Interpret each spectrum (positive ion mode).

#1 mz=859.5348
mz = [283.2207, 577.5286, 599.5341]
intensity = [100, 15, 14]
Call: Likely formula C43H81O13P ([M+Na]+, ion C43H81NaO13P+). This scan alone may not settle the call. Confidence 0.76. Eluted at 1012 s.

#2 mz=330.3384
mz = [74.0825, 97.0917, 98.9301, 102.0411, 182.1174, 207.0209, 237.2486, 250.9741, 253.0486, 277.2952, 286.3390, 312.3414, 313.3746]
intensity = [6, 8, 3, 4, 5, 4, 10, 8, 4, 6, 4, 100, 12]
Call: Best ion formula, uncertain: C20H44NO2+. Much of the strong signal is not assigned to this ion. Eluted at 1014 s.

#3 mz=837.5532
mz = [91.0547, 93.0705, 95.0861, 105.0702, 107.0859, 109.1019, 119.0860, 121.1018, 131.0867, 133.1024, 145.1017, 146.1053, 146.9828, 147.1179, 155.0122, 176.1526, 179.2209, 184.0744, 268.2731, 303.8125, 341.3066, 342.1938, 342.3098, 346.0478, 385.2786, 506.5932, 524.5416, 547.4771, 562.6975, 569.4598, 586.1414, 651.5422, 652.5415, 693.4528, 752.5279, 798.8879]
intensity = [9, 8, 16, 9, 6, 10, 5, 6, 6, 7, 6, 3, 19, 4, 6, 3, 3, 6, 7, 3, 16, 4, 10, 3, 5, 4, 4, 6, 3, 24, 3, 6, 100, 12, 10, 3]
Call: The ion is C46H79NO10P+. What was isolated is the M+1 isotope of that ion. Eluted at 1016 s.

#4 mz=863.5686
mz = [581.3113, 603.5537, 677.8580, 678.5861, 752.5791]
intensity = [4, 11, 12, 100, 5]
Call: Best ion formula, uncertain: C45H84O13P+. Another ion of the same compound would help confirm this. Eluted at 1025 s.

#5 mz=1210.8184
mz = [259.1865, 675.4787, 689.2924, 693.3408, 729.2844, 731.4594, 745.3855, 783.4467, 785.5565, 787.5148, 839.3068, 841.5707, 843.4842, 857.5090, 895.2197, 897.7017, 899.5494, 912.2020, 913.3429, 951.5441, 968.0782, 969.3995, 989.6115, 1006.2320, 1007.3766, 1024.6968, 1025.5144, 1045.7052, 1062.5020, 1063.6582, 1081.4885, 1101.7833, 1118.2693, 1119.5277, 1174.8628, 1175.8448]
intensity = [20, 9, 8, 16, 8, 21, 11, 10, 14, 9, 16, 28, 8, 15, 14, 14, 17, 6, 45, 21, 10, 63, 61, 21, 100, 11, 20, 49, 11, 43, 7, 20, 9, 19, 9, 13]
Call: Best ion formula, uncertain: C61H109N11NaO12+. This scan alone may not settle the call. Confidence 0.69. Eluted at 1026 s.
Annotated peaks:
- 951.5441 = C48H76N6NaO12+
- 899.5494 = C45H76N6NaO11+
- 729.2844 = C30H42N8NaO12+
- 693.3408 = C36H50N2NaO10+
- 259.1865 = C8H24N6NaO2+
Candidates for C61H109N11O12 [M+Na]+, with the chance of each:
- 9% Cyclosporin B, CC=CCC(C)C(O)C1C(=O)NC(C)C(=O)N(C)CC(=O)N(C)C(CC(C)C)C(=O)NC(C(C)C)C(=O)N(C)C(CC(C)C)C(=O)NC(C)C(=O)NC(C)C(=O)N(C)C(CC(C)C)C(=O)N(C)C(CC(C)C)C(=O)N(C)C(C(C)C)C(=O)N1C
- 5% Cyclosporin E, CC=CCC(C)C(O)C1C(=O)NC(CC)C(=O)N(C)CC(=O)N(C)C(CC(C)C)C(=O)NC(C(C)C)C(=O)N(C)C(CC(C)C)C(=O)NC(C)C(=O)NC(C)C(=O)N(C)C(CC(C)C)C(=O)N(C)C(CC(C)C)C(=O)NC(C(C)C)C(=O)N1C
- 4% cyclosporin A metabolite M21, CC=CCC(C)C(O)C1C(=O)NC(CC)C(=O)N(C)CC(=O)NC(CC(C)C)C(=O)NC(C(C)C)C(=O)N(C)C(CC(C)C)C(=O)NC(C)C(=O)NC(C)C(=O)N(C)C(CC(C)C)C(=O)N(C)C(CC(C)C)C(=O)N(C)C(C(C)C)C(=O)N1C
- 82% something else

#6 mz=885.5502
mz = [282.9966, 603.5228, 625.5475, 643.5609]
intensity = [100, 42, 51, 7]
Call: Best ion formula, uncertain: C45H83NaO13P+. This scan alone may not settle the call. Eluted at 1030 s.

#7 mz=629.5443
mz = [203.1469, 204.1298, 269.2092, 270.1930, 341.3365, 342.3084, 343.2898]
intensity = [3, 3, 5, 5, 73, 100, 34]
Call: Best ion formula, uncertain: C41H71O4+. What was isolated is the M+2 isotope of that ion. Eluted at 1036 s.

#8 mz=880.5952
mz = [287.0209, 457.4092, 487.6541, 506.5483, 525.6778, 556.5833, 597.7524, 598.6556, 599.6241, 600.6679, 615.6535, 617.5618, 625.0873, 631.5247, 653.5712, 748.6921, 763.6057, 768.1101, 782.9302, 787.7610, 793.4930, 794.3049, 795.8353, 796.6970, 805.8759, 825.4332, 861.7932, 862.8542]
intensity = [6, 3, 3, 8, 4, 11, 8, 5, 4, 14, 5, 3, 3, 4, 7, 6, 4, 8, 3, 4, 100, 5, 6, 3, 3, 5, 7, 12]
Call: Likely the lipid PI 36:2 (C45H83O13P, [M+NH4]+). Confidence 0.74. Eluted at 1037 s.
Annotated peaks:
- 793.4930 = C40H74O13P+ (C5H13N lost)
- 556.5833 = C39H74N+

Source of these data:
Organism or sample type: Homo sapiens
Acquired on: LTQ Orbitrap Velos
Time: 48 h
Treatment: viral protein NSP6 plasmid
Strain: HEK293T
Material: cells
Data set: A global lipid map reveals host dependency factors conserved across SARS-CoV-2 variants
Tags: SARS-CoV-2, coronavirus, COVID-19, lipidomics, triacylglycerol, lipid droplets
